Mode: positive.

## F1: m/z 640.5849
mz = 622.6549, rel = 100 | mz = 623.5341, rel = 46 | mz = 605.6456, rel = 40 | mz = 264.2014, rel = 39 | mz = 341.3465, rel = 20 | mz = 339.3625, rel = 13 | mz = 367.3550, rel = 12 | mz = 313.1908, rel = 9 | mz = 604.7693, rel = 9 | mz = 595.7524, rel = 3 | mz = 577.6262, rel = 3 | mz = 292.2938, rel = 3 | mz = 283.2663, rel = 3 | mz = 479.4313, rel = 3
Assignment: Ion formula probably C39H78NO5+. Some main peaks are unassigned, so the spectrum may be mixed. It comes off at 63.3 min.

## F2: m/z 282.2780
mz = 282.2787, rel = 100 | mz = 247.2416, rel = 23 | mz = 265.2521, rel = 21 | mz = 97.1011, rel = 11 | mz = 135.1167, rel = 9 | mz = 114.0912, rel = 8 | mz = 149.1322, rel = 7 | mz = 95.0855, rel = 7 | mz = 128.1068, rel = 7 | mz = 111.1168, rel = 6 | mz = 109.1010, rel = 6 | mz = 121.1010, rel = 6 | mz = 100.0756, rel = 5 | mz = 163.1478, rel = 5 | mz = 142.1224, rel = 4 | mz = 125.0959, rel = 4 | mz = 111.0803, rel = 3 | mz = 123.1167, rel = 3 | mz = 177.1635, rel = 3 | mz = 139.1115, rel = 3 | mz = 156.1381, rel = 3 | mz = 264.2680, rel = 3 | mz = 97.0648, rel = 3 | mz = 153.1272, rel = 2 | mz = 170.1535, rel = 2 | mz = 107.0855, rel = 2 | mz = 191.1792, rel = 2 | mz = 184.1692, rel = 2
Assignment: Tentatively the lipid FA 18:1 amide (C18H35NO, [M+H]+). It comes off at 63.3 min.
Fragment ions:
- 282.2787 C18H36NO+ (precursor)
- 265.2521 C18H33O+ (NH3 lost)
- 264.2680 C18H34N+ (H2O lost)
- 247.2416 C18H31+ (H2O + NH3 lost)
- 184.1692 C11H22NO+ (C7H14 lost)
- 170.1535 C10H20NO+
- 156.1381 C9H18NO+
- 153.1272 C10H17O+
- 149.1322 C11H17+
- 142.1224 C8H16NO+
- 139.1115 C9H15O+
- 135.1167 C10H15+
- 128.1068 C7H14NO+
- 125.0959 C8H13O+
- 123.1167 C9H15+
- 121.1010 C9H13+
- 114.0912 C6H12NO+
- 111.1168 C8H15+
- 111.0803 C7H11O+
- 109.1010 C8H13+
- 107.0855 C8H11+
- 100.0756 C5H10NO+
- 97.1011 C7H13+
- 97.0648 C6H9O+
- 95.0855 C7H11+

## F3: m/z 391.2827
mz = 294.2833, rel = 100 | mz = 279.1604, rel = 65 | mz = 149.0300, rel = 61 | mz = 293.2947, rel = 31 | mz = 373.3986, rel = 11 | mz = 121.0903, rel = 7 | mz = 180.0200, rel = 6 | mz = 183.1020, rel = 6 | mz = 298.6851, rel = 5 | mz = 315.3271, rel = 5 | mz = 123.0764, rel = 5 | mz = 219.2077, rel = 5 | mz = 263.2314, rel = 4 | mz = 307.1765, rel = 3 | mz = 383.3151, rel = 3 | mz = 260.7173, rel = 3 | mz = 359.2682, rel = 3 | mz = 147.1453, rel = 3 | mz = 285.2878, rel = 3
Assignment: Ion formula C24H39O4+; adduct and structure open. This scan alone may not settle the call. Some main peaks are unassigned, so the spectrum may be mixed. It comes off at 63.3 min.

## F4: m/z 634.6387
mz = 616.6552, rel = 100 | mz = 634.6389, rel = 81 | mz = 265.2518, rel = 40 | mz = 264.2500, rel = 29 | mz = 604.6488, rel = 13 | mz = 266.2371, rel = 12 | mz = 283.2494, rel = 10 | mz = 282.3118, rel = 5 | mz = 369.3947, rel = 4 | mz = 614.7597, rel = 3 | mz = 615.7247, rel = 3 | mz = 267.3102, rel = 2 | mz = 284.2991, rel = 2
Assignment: Ion formula probably C42H82NO2+. The selected precursor is its M+2 isotope peak. It comes off at 63.4 min.

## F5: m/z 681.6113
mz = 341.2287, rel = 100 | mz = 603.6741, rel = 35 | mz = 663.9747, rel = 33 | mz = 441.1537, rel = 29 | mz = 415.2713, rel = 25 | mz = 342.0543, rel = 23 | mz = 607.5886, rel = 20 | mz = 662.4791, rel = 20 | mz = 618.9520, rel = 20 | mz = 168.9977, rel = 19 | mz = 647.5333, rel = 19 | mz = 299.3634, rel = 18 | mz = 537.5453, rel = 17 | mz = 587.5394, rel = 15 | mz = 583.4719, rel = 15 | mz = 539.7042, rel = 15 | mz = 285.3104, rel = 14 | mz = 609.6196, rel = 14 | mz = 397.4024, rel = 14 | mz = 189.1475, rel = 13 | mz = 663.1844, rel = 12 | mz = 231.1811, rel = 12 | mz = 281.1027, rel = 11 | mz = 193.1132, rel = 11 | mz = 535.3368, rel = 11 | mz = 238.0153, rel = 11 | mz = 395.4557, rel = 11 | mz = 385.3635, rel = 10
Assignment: Ion formula probably C41H81N2O5+. This scan alone may not settle the call. It comes off at 63.5 min.

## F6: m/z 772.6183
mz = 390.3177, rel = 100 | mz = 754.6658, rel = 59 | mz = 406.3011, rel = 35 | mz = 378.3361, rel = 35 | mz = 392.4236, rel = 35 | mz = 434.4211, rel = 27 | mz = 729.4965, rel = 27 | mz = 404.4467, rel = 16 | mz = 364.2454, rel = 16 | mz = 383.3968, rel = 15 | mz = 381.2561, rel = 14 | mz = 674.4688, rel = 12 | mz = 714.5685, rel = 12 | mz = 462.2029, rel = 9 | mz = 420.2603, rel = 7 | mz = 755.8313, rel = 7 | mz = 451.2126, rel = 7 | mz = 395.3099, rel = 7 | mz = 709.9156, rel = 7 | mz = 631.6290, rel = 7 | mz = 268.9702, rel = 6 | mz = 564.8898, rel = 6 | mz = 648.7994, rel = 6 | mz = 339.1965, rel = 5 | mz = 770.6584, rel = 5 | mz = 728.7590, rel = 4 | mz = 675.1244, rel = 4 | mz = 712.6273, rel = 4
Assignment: Ion formula probably C44H87NO7P+. It comes off at 63.6 min.

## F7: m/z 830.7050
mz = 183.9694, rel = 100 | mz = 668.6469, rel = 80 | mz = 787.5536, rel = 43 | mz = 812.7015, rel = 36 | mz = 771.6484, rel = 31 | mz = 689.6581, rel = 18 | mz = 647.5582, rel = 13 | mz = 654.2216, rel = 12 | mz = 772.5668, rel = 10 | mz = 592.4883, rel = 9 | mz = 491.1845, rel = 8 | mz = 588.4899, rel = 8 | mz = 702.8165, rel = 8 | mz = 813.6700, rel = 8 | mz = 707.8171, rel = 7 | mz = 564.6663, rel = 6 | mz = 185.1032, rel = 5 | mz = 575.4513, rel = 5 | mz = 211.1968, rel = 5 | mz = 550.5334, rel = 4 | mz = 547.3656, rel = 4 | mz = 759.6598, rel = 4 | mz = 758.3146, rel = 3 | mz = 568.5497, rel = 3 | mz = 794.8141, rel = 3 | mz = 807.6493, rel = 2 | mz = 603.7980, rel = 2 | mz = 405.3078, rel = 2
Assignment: Ion formula probably C48H96NO9+. It comes off at 63.6 min.

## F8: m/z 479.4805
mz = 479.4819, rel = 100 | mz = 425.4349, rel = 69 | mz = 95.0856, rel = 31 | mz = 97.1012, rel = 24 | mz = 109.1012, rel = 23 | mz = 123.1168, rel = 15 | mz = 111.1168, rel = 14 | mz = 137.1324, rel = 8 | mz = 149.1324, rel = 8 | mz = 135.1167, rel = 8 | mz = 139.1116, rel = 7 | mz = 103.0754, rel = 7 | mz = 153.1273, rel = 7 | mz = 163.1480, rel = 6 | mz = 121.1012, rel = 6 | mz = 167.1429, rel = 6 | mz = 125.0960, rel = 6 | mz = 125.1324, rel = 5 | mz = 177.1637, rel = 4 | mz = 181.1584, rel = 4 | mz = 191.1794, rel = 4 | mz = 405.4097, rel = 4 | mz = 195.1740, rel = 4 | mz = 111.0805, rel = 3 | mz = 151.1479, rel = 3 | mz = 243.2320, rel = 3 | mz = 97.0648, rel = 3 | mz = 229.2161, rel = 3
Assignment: Ion formula probably C32H63O2+. It comes off at 63.6 min.
Fragment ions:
- 479.4819 C32H63O2+ (precursor)
- 425.4349 C28H57O2+ (C4H6 lost)
- 405.4097 C28H53O+ (C4H10O lost)
- 243.2320 C15H31O2+
- 229.2161 C14H29O2+
- 195.1740 C13H23O+
- 191.1794 C14H23+
- 181.1584 C12H21O+
- 177.1637 C13H21+
- 167.1429 C11H19O+
- 163.1480 C12H19+
- 153.1273 C10H17O+
- 151.1479 C11H19+
- 149.1324 C11H17+
- 139.1116 C9H15O+
- 137.1324 C10H17+
- 135.1167 C10H15+
- 125.1324 C9H17+
- 125.0960 C8H13O+
- 123.1168 C9H15+
- 121.1012 C9H13+
- 111.1168 C8H15+
- 111.0805 C7H11O+
- 109.1012 C8H13+
- 103.0754 C5H11O2+
- 97.1012 C7H13+
- 97.0648 C6H9O+
- 95.0856 C7H11+

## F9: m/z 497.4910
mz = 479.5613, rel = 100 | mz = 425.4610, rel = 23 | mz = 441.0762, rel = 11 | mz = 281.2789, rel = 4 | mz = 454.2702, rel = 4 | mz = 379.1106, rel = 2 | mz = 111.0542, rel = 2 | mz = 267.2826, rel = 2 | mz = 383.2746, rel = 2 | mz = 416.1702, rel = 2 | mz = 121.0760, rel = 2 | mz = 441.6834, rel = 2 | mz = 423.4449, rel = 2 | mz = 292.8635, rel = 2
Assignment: Ion formula probably C32H65O3+. This scan alone may not settle the call. Some main peaks are unassigned, so the spectrum may be mixed. It comes off at 63.6 min.

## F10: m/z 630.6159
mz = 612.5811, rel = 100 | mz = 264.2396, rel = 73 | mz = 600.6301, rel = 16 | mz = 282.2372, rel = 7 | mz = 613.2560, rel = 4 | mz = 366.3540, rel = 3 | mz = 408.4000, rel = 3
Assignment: Tentatively the lipid Cer 42:2;O2 (C42H81NO3, [M+H-H2O]+). This scan alone may not settle the call. It comes off at 63.7 min.
Fragment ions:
- 612.5811 C42H76O2+•

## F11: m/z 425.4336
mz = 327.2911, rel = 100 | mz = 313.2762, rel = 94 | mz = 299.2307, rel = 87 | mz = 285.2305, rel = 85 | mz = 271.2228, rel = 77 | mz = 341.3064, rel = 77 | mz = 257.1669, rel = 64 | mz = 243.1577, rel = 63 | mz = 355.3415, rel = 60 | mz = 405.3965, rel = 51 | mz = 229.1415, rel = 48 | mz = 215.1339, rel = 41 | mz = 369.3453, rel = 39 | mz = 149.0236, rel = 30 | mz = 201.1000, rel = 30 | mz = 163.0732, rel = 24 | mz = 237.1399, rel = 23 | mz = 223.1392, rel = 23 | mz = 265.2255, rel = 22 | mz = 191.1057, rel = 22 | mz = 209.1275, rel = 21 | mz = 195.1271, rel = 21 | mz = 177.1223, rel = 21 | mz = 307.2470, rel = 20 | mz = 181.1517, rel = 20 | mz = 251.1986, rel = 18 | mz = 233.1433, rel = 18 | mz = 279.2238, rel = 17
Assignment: Ion formula probably C28H57O2+. Some main peaks are unassigned, so the spectrum may be mixed. It comes off at 63.7 min.

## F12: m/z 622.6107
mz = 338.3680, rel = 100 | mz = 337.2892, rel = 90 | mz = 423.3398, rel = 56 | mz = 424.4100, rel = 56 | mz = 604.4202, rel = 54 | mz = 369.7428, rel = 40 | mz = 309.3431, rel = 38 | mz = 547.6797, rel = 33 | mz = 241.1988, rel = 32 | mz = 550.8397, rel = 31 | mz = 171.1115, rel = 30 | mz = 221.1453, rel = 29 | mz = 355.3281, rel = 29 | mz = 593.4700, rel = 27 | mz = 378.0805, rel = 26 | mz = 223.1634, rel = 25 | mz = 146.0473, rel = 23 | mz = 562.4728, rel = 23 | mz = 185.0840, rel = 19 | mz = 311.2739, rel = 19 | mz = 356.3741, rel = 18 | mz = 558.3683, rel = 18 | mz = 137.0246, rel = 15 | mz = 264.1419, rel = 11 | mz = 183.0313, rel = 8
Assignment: Ion formula probably C40H80NO3+. This scan alone may not settle the call. Some main peaks are unassigned, so the spectrum may be mixed. It comes off at 63.7 min.

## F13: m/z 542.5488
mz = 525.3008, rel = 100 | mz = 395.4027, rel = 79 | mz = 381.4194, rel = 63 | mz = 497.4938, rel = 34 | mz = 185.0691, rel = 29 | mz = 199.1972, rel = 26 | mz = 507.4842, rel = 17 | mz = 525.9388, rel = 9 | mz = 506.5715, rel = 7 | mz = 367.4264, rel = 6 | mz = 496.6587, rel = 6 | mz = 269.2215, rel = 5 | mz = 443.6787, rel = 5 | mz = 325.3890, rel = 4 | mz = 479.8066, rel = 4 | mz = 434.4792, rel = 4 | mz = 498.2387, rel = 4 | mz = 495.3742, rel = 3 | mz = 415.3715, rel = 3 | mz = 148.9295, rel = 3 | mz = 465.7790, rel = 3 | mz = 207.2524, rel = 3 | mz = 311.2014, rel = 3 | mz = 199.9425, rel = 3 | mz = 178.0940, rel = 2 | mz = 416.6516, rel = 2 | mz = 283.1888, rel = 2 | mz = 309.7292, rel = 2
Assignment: Ion formula probably C34H72NO3+. This scan alone may not settle the call. Some main peaks are unassigned, so the spectrum may be mixed. It comes off at 63.7 min.

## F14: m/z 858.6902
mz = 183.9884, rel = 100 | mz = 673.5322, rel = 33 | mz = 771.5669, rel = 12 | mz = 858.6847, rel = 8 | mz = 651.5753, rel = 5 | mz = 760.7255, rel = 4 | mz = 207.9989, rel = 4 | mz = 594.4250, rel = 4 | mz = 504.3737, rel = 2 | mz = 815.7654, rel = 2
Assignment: Ion formula probably C49H97NO8P+. This scan alone may not settle the call. It comes off at 63.7 min.

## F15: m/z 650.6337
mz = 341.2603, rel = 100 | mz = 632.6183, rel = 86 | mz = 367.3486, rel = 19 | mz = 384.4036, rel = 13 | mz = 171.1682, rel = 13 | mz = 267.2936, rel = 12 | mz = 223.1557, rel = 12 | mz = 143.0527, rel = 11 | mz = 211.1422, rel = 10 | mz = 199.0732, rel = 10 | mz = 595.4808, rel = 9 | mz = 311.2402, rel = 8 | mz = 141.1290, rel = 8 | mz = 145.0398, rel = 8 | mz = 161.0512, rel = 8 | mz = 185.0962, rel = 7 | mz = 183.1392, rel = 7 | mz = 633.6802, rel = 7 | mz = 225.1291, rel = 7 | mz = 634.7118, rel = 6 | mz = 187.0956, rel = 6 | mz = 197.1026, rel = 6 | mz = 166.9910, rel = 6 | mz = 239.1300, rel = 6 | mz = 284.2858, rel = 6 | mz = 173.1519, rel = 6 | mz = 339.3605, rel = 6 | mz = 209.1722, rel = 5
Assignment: Ion formula probably C42H82NO3+. The selected precursor is its M+2 isotope peak. It comes off at 63.8 min.

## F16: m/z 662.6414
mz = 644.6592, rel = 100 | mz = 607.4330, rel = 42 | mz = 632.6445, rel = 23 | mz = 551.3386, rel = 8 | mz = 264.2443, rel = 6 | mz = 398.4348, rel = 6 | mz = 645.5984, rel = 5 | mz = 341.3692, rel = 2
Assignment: Ion formula C43H84NO3+; adduct and structure open. This scan alone may not settle the call. Some main peaks are unassigned, so the spectrum may be mixed. It comes off at 63.9 min.

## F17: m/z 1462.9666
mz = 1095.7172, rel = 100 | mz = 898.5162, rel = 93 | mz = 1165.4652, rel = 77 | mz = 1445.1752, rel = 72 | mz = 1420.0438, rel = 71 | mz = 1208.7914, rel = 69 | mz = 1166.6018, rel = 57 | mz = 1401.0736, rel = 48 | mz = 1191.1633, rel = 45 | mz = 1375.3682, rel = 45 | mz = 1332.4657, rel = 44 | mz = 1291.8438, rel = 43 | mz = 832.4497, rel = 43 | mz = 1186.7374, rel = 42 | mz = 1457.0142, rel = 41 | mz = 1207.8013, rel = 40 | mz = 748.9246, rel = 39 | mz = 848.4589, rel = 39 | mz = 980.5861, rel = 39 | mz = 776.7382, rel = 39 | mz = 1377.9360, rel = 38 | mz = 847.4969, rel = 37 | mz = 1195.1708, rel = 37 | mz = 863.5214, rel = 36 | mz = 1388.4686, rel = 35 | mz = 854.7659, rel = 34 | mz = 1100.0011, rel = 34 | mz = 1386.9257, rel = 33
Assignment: Ion formula probably C81H142NO17P2+. Some main peaks are unassigned, so the spectrum may be mixed. It comes off at 64.0 min.

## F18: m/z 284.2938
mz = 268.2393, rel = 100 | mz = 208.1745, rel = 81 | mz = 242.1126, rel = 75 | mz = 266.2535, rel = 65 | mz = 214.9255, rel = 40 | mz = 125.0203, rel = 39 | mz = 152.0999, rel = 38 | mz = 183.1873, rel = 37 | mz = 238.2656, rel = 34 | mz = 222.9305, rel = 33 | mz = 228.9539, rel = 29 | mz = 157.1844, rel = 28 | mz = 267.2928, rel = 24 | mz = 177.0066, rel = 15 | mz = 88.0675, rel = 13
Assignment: Ion formula probably C18H38NO+. Some main peaks are unassigned, so the spectrum may be mixed. It comes off at 64.0 min.

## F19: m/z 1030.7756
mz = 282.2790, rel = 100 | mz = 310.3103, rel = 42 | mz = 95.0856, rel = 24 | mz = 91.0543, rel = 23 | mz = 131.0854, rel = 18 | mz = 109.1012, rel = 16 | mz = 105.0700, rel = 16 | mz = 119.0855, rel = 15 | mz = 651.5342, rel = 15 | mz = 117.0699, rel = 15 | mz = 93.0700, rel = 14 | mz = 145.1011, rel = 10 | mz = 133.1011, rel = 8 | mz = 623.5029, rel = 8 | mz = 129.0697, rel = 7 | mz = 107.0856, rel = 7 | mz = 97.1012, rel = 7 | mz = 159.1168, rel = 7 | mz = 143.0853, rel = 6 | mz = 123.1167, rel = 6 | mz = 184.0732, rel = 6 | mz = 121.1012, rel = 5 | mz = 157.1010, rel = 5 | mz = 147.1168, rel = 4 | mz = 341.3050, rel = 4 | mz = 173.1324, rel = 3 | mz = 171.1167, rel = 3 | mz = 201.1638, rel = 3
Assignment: Ion formula probably C61H109NO9P+. This scan alone may not settle the call. It comes off at 64.2 min.
Fragment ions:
- 310.3103 C20H40NO+
- 282.2790 C18H36NO+
- 184.0732 C5H15NO4P+
- 159.1168 C12H15+
- 157.1010 C12H13+
- 147.1168 C11H15+
- 145.1011 C11H13+
- 143.0853 C11H11+
- 133.1011 C10H13+
- 131.0854 C10H11+
- 129.0697 C10H9+
- 123.1167 C9H15+
- 121.1012 C9H13+
- 119.0855 C9H11+
- 117.0699 C9H9+
- 109.1012 C8H13+
- 107.0856 C8H11+
- 105.0700 C8H9+
- 97.1012 C7H13+
- 95.0856 C7H11+
- 93.0700 C7H9+
- 91.0543 C7H7+
Ranked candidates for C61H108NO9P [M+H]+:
- CCC=CCC=CCC=CCCCCCCCCCC(=O)OCC(COP(=O)(O)OCCNC(=O)CCCCCCCCCCCCCCC)OC(=O)CCCCCCCCCC=CCC=CCC=CCC: 0.06
- CCC=CCC=CCC=CCC=CCC=CCC=CCCCCCCCCCCCCCCCCC(=O)OCC(COP(=O)(O)OCCNC(=O)CCCCCCCCCCCCCCC)OC(=O)CCC: 0.03
- CCC=CCC=CCC=CCCCCCCCCCC(=O)OC(COC(=O)CCCCCCC=CCC=CCC=CCCCCC)COP(=O)(O)OCCNC(=O)CCCCCCCCCCCCCCC: 0.03
- something else: 0.88

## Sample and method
Sample origin: Mus musculus
Mass spectrometer: LTQ Orbitrap Velos
Preparation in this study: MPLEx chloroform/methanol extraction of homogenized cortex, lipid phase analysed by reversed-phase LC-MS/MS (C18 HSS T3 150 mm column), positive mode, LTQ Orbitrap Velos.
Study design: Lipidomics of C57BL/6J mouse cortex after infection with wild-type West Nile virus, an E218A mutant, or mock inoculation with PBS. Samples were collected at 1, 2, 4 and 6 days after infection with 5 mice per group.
Treatment: wild-type West Nile virus
Material: brain cortex
Strain: C57BL/6J
Time: 6 days
Extract: MPLEx chloroform/methanol, lipid phase
Method: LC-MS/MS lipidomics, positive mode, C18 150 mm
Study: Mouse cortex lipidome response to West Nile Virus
